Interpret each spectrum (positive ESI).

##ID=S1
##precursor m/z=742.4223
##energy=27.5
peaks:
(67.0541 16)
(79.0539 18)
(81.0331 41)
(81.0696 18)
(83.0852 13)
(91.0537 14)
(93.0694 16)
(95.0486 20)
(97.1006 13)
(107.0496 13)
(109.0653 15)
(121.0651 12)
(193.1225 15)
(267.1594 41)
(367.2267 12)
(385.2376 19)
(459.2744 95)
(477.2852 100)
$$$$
Low-mass fragments fit 121.0651 C8H9O+, 109.0653 C7H9O+, 107.0496 C7H7O+, 93.0694 C7H9+, 91.0537 C7H7+, 83.0852 C6H11+, 81.0696 C6H9+, 79.0539 C6H7+, 67.0541 C5H7+.

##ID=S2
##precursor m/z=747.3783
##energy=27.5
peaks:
(61.0294 4) <C2H5O2+>
(67.0551 3) <C5H7+>
(73.0294 3) <C3H5O2+>
(79.0550 4) <C6H7+>
(81.0343 5) <C5H5O+>
(81.0706 4) <C6H9+>
(85.0291 5) <C4H5O2+>
(91.0549 4) <C7H7+>
(97.0290 4) <C5H5O2+>
(121.1015 4) <C9H13+>
(193.1225 4) <C12H17O2+>
(283.1525 5) <C13H24NaO5+>
(443.1897 6) <C19H32NaO10+>
(469.2062 4) <C21H34NaO10+>
(487.2158 9) <C21H36NaO11+>
(501.2310 15) <C22H38NaO11+>
(703.3527 3)
(747.3787 100) <C34H60NaO16+ (precursor)>
$$$$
C34H60NaO16+; most likely C34H60O16 as [M+Na]+. No structure assigned. Confidence 0.77.

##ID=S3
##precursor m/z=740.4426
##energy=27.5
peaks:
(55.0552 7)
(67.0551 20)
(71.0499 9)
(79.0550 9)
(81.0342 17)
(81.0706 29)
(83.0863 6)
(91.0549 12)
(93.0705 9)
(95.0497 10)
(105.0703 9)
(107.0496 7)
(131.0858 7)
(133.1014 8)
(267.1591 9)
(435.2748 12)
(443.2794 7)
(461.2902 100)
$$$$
Low-mass fragments fit 133.1014 C10H13+, 131.0858 C10H11+, 107.0496 C7H7O+, 105.0703 C8H9+, 95.0497 C6H7O+, 93.0705 C7H9+, 91.0549 C7H7+, 83.0863 C6H11+, 81.0706 C6H9+, 81.0342 C5H5O+, 79.0550 C6H7+, 71.0499 C4H7O+.

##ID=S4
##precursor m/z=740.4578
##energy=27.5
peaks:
(55.0552 13) <C4H7+>
(67.0551 35) <C5H7+>
(69.0707 11) <C5H9+>
(79.0550 34) <C6H7+>
(81.0706 39) <C6H9+>
(91.0549 14) <C7H7+>
(93.0705 48) <C7H9+>
(95.0861 49) <C7H11+>
(107.0860 34) <C8H11+>
(119.0859 13) <C9H11+>
(121.1015 21) <C9H13+>
(135.1170 51) <C10H15+>
(145.1013 30) <C11H13+>
(163.1119 57) <C11H15O+>
(227.1279 69) <C12H19O4+>
(283.1541 100) <C15H23O5+>
(335.2582 91) <C21H35O3+>
(543.3685 91) <C33H51O6+>
$$$$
Best ion formula, uncertain: C39H66NO12+. Confidence 0.64.

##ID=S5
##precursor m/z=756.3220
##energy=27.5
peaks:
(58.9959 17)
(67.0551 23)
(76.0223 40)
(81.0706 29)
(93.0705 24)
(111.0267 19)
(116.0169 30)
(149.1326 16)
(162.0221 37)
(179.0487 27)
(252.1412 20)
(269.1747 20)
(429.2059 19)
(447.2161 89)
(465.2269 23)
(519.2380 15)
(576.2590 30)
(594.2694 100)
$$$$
Losses from the precursor: C6H10O5 to 594.2694, C6H12O6 to 576.2590. Low-mass fragments fit 149.1326 C11H17+, 93.0705 C7H9+, 81.0706 C6H9+.

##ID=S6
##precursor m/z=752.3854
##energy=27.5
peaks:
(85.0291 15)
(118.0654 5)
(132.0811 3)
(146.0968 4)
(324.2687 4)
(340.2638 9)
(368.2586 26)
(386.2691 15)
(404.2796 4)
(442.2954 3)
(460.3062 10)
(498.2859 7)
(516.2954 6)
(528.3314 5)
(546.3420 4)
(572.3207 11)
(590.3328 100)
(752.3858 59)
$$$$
Tentative formulas, best first: C38H58NO14+ (92% of fragment height). If C38H58NO14+: fragments: 590.3328 C32H48NO9+, 546.3420 C31H48NO7+, 528.3314 C31H46NO6+, 516.2954 C29H42NO7+, 498.2859 C29H40NO6+, 460.3062 C27H42NO5+, 386.2691 C24H36NO3+, 368.2586 C24H34NO2+, 340.2638 C23H34NO+, 324.2687 C23H34N+, 85.0291 C4H5O2+. Losses from the precursor: C6H10O5 to 590.3328, C6H12O6 to 572.3207.

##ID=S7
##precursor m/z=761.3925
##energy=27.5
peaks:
(61.0293 3) <C2H5O2+>
(67.0550 3) <C5H7+>
(69.0343 3) <C4H5O+>
(73.0292 3) <C3H5O2+>
(79.0549 4) <C6H7+>
(81.0342 6) <C5H5O+>
(81.0706 4) <C6H9+>
(85.0291 5) <C4H5O2+>
(91.0548 4) <C7H7+>
(93.0706 3) <C7H9+>
(97.0288 4) <C5H5O2+>
(105.0702 3) <C8H9+>
(149.0967 3) <C10H13O+>
(193.1227 3) <C12H17O2+>
(243.0845 3) <C9H16NaO6+>
(283.1519 6) <C13H24NaO5+>
(501.2307 33) <C22H38NaO11+>
(761.3931 100) <C35H62NaO16+ (precursor)>
$$$$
C35H62NaO16+; most likely C35H62O16 as [M+Na]+. No structure assigned. Confidence 0.75.

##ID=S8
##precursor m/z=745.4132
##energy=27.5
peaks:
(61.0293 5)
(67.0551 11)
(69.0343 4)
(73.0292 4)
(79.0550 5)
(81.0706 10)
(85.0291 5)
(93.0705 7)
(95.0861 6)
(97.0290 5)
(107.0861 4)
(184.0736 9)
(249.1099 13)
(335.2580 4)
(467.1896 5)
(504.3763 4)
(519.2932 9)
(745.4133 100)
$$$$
Low-mass fragments fit 107.0861 C8H11+, 97.0290 C5H5O2+, 95.0861 C7H11+, 93.0705 C7H9+, 85.0291 C4H5O2+, 81.0706 C6H9+, 79.0550 C6H7+, 69.0343 C4H5O+.

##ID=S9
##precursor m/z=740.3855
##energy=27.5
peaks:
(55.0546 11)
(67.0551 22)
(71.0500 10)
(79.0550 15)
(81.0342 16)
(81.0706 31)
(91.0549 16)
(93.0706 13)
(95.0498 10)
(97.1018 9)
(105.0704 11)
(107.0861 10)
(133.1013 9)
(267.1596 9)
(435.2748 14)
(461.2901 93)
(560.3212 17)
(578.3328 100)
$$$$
Tentative formulas, best first: C37H58NO14+ (94% of fragment height). If right, neutral C37H54O14, [M+NH4]+. If C37H58NO14+: assigned ions: 578.3328 C31H48NO9+, 560.3212 C31H46NO8+, 461.2901 C27H41O6+, 435.2748 C25H39O6+, 267.1596 C15H23O4+, 133.1013 C10H13+, 107.0861 C8H11+, 105.0704 C8H9+, 97.1018 C7H13+, 95.0498 C6H7O+, 93.0706 C7H9+, 91.0549 C7H7+, 81.0706 C6H9+, 81.0342 C5H5O+, 79.0550 C6H7+, 71.0500 C4H7O+, 67.0551 C5H7+, 55.0546 C4H7+. Losses from the precursor: C6H10O5 to 578.3328, C6H12O6 to 560.3212.

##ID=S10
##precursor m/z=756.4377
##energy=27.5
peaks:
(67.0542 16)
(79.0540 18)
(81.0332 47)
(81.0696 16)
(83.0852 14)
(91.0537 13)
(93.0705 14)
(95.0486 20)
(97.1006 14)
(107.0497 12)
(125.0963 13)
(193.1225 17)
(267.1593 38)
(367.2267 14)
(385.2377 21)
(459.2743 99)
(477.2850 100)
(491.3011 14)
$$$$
Low-mass fragments fit 125.0963 C8H13O+, 107.0497 C7H7O+, 93.0705 C7H9+, 91.0537 C7H7+, 83.0852 C6H11+, 81.0696 C6H9+, 79.0540 C6H7+, 67.0542 C5H7+.

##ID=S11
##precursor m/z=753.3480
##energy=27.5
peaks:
(91.0549 13) <C7H7+>
(119.0495 27) <C8H7O+>
(147.0442 100) <C9H7O2+>
$$$$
Best ion formula, uncertain: C41H53O13+. Confidence 0.61.

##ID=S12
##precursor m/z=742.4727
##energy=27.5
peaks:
(67.0551 57) <C5H7+>
(79.0550 44) <C6H7+>
(81.0342 63) <C5H5O+>
(81.0706 58) <C6H9+>
(91.0549 36) <C7H7+>
(93.0705 46) <C7H9+>
(95.0861 39) <C7H11+>
(105.0704 27) <C8H9+>
(107.0860 23) <C8H11+>
(121.1015 26) <C9H13+>
(182.1540 37) <C11H20NO+>
(210.1490 70) <C12H20NO2+>
(267.1593 100) <C15H23O4+>
(335.2581 88) <C21H35O3+>
(527.3738 40)
(545.3855 24) <C33H53O6+>
(562.4105 86) <C33H56NO6+>
(724.4632 41) <C39H66NO11+>
$$$$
Best ion formula, uncertain: C39H68NO12+. Confidence 0.76.

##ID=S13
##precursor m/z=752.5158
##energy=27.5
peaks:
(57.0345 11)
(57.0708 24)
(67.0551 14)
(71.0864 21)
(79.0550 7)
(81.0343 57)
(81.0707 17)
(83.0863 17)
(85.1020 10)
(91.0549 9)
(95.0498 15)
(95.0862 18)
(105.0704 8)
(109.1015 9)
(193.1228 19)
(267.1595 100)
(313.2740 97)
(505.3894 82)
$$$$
Low-mass fragments fit 109.1015 C8H13+, 105.0704 C8H9+, 95.0862 C7H11+, 95.0498 C6H7O+, 91.0549 C7H7+, 85.1020 C6H13+, 83.0863 C6H11+, 81.0707 C6H9+, 81.0343 C5H5O+, 79.0550 C6H7+.

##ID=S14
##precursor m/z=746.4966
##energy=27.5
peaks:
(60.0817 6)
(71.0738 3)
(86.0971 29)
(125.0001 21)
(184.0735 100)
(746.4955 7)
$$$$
Tentative formulas, best first: C39H73NO10P+ (88% of fragment height); C44H69NNaO7+ (88% of fragment height). If right, neutral C39H72NO10P, [M+H]+. If C39H73NO10P+: fragments: 184.0735 C5H15NO4P+, 125.0001 C2H6O4P+, 86.0971 C5H12N+, 60.0817 C3H10N+.

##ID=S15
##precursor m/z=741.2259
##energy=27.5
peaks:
(57.0345 8) <C3H5O+>
(69.0344 11) <C4H5O+>
(71.0500 58) <C4H7O+>
(83.0499 29) <C5H7O+>
(85.0292 80) <C4H5O2+>
(111.0445 23) <C6H7O2+>
(117.0552 8) <C5H9O3+>
(129.0549 25) <C6H9O3+>
(147.0659 8) <C6H11O4+>
(163.0604 9) <C6H11O5+>
(239.0925 13) <C12H15O5+>
(303.0503 100) <C15H11O7+>
(315.0508 11) <C16H11O7+>
(345.0607 21) <C17H13O8+>
(369.0617 9) <C19H13O8+>
(413.0880 12) <C21H17O9+>
(449.1087 25) <C21H21O11+>
(595.1657 12) <C27H31O15+>
$$$$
[M+H]+ of C33H40O19; a weak lead is CC1OC(OC2C(C)OC(Oc3c(-c4ccc(O)c(O)c4)oc4cc(O)cc(O)c4c3=O)C(OC3OC(C)C(O)C(O)C3O)C2O)C(O)C(O)C1O or something close to it. Likely class: Flavonoids. Confidence 0.52.

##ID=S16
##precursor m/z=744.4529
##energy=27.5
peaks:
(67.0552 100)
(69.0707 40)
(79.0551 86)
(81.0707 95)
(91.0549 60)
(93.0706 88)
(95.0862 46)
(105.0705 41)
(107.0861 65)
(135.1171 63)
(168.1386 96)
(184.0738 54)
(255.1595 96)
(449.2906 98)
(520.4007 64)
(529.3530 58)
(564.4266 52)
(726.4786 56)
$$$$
Low-mass fragments fit 168.1386 C10H18NO+, 135.1171 C10H15+, 107.0861 C8H11+, 105.0705 C8H9+, 95.0862 C7H11+, 93.0706 C7H9+, 91.0549 C7H7+, 81.0707 C6H9+, 79.0551 C6H7+. Often a marker: 91.0549 (benzyl or tropylium); isomers are possible.

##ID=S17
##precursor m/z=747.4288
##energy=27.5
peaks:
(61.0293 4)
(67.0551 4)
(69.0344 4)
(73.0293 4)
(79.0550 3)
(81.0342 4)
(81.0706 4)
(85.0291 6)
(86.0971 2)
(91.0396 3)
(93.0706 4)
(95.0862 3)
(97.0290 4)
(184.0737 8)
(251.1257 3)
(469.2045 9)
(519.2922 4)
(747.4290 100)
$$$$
Low-mass fragments fit 97.0290 C5H5O2+, 95.0862 C7H11+, 93.0706 C7H9+, 91.0396 C3H7O3+, 86.0971 C5H12N+, 85.0291 C4H5O2+, 81.0706 C6H9+, 81.0342 C5H5O+, 79.0550 C6H7+.

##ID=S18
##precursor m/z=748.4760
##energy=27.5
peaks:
(57.0708 12) <C4H9+>
(67.0551 10) <C5H7+>
(71.0864 8) <C5H11+>
(81.0706 26) <C6H9+>
(86.0971 32) <C5H12N+>
(95.0861 10) <C7H11+>
(109.0652 9) <C7H9O+>
(111.0444 15) <C6H7O2+>
(125.0002 19) <C2H6O4P+>
(137.0599 100) <C8H9O2+>
(161.0961 8) <C11H13O+>
(184.0735 97) <C5H15NO4P+>
(231.1745 10) <C16H23O+>
(277.1802 42) <C17H25O3+>
(313.2737 16) <C19H37O3+>
(351.2165 11) <C20H31O5+>
(589.4464 90) <C36H61O6+>
(607.4570 22) <C36H63O7+>
$$$$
Best ion formula, uncertain: C38H71NO11P+. Confidence 0.52.

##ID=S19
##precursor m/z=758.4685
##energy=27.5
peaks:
(55.0551 21) <C4H7+>
(67.0551 73) <C5H7+>
(69.0707 33) <C5H9+>
(79.0550 49) <C6H7+>
(81.0706 96) <C6H9+>
(91.0548 39) <C7H7+>
(93.0705 73) <C7H9+>
(95.0861 36) <C7H11+>
(105.0704 27) <C8H9+>
(107.0860 44) <C8H11+>
(133.1015 25) <C10H13+>
(149.1327 25) <C11H17+>
(269.1749 80) <C15H25O4+>
(275.2003 22) <C18H27O2+>
(349.2376 21) <C21H33O4+>
(449.2913 23) <C26H41O6+>
(463.3055 100) <C27H43O6+>
(543.3682 41)
$$$$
Best ion formula, uncertain: C39H68NO13+. Confidence 0.59.

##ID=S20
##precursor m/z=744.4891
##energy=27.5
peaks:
(55.0552 10) <C4H7+>
(56.0504 32)
(67.0551 28) <C5H7+>
(79.0550 19) <C6H7+>
(81.0706 33) <C6H9+>
(91.0549 15) <C7H7+>
(93.0705 18) <C7H9+>
(95.0862 16) <C7H11+>
(105.0704 10) <C8H9+>
(168.1385 100) <C10H18NO+>
(184.0735 23) <C9H12O4+•>
(242.1753 28) <C13H24NO3+>
(260.1861 11) <C13H26NO4+>
(335.2582 10) <C21H35O3+>
(520.4002 67) <C31H54NO5+>
(564.4259 44) <C33H58NO6+>
(682.4525 24) <C37H64NO10+>
(726.4790 56) <C39H68NO11+>
$$$$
Best ion formula, uncertain: C39H70NO12+. Confidence 0.82.

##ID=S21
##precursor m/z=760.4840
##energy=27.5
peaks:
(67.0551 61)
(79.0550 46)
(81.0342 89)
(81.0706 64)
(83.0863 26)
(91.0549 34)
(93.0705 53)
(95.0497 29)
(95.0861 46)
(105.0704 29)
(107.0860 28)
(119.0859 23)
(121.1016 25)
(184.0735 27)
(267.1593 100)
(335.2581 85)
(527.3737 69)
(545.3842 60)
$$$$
Low-mass fragments fit 121.1016 C9H13+, 119.0859 C9H11+, 107.0860 C8H11+, 105.0704 C8H9+, 95.0861 C7H11+, 95.0497 C6H7O+, 93.0705 C7H9+, 91.0549 C7H7+, 83.0863 C6H11+, 81.0706 C6H9+, 81.0342 C5H5O+, 79.0550 C6H7+. Often a marker: 91.0549 (benzyl or tropylium); isomers are possible.

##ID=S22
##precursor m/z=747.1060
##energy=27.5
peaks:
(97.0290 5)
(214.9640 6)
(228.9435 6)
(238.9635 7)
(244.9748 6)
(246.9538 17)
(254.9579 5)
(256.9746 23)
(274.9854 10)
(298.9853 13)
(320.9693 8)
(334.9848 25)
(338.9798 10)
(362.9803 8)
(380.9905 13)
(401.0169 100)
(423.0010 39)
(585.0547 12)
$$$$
Losses from the precursor: C6H10O5 to 585.0547, C12H20O10 to 423.0010. Low-mass fragments fit 97.0290 C5H5O2+.

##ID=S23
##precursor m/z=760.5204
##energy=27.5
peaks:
(55.0552 17) <C4H7+>
(67.0551 73) <C5H7+>
(69.0707 23) <C5H9+>
(71.0500 19) <C4H7O+>
(79.0550 22) <C6H7+>
(81.0706 100) <C6H9+>
(83.0862 13) <C6H11+>
(91.0548 21) <C7H7+>
(93.0705 22) <C7H9+>
(95.0861 32) <C7H11+>
(107.0861 13) <C8H11+>
(109.1016 17) <C8H13+>
(123.1170 18) <C9H15+>
(133.1012 20) <C10H13+>
(337.2736 22) <C21H37O3+>
(505.3891 76) <C31H53O5+>
(563.4306 84) <C34H59O6+>
(571.4733 24) <C37H63O4+>
$$$$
C40H74NO12+; most likely C40H70O12 as [M+NH4]+. No structure assigned. Confidence 0.78.

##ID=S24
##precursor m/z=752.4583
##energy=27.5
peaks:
(55.0188 10) <C3H3O+>
(55.0552 9) <C4H7+>
(67.0551 21) <C5H7+>
(69.0707 14) <C5H9+>
(79.0550 27) <C6H7+>
(81.0707 27) <C6H9+>
(91.0549 30) <C7H7+>
(93.0705 22) <C7H9+>
(95.0862 17) <C7H11+>
(97.0654 19) <C6H9O+>
(105.0704 34) <C8H9+>
(119.0861 19) <C9H11+>
(133.1015 19) <C10H13+>
(147.1169 14) <C11H15+>
(275.2009 32) <C18H27O2+>
(281.1752 27) <C16H25O4+>
(349.2381 15) <C21H33O4+>
(555.3687 100) <C34H51O6+>
$$$$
Best ion formula, uncertain: C40H66NO12+. Confidence 0.58.

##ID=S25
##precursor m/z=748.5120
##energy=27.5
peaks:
(60.0817 5) <C3H10N+>
(71.0738 3)
(86.0971 31) <C5H12N+>
(98.9847 3)
(125.0001 19) <C2H6O4P+>
(184.0735 100) <C5H15NO4P+>
(748.5137 7) <C39H75NO10P+ (precursor)>
$$$$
Best ion formula, uncertain: C39H75NO10P+.

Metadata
Study organism: Pleuropterus multiflorus
Acquired on: Q Exactive
Study: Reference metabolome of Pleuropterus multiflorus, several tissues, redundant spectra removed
